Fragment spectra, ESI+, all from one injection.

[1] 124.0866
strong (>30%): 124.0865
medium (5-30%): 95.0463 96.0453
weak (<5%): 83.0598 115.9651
Composition C6H10N3+; not identified further. It comes off at 472 s.

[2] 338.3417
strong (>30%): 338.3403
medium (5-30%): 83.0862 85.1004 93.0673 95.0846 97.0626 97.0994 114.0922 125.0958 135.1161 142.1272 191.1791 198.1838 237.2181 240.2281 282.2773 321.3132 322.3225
Tentatively the lipid FA 22:1 amide (C22H43NO, [M+H]+). It comes off at 466 s.
Fragment ions: m/z 338.3403 C22H44NO+ (precursor); m/z 321.3132 C22H41O+ loss of NH3; m/z 282.2773 C18H36NO+ loss of C4H8; m/z 198.1838 C12H24NO+ loss of C10H20; m/z 135.1161 C10H15+; m/z 125.0958 C8H13O+; m/z 114.0922 C6H12NO+; m/z 95.0846 C7H11+; m/z 85.1004 C6H13+; m/z 83.0862 C6H11+

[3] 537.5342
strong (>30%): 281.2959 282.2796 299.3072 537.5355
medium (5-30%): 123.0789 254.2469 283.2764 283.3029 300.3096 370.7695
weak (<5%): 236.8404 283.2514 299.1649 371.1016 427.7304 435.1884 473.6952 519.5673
[M+H]+ of C34H68N2O2; a weak lead is N-[2-(hexadecanoylamino)ethyl]hexadecanamide, CCCCCCCCCCCCCCCC(=O)NCCNC(=O)CCCCCCCCCCCCCCC or something close to it. Class: Fatty Acyls. A better scan would help confirm this. It comes off at 446 s.
Fragment ions: m/z 537.5355 C34H69N2O2+ (precursor); m/z 299.3072 C18H39N2O+; m/z 282.2796 C18H36NO+; m/z 281.2959 C18H37N2+; m/z 254.2469 C16H32NO+; m/z 123.0789 C8H11O+
Possible structures for C34H68N2O2 [M+H]+ (probability): N-[2-(hexadecanoylamino)ethyl]hexadecanamide, CCCCCCCCCCCCCCCC(=O)NCCNC(=O)CCCCCCCCCCCCCCC: 63%; none of these: 37%

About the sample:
Species named by the depositors: Homo sapiens
Mass spectrometer: maXis
Preparation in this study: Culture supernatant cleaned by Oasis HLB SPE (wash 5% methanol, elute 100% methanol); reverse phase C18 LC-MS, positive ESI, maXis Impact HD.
Sample metadata: material: culture supernatant; setting: aerobic; extract: SPE, 100% methanol elution; method: C18 reverse phase, positive ESI, maXis Impact HD; strain: Escherichia coli MS 119-7; medium: brain heart infusion broth
Title: HMP cultures full set
Keywords: bacteria, cultures, gut
Accession: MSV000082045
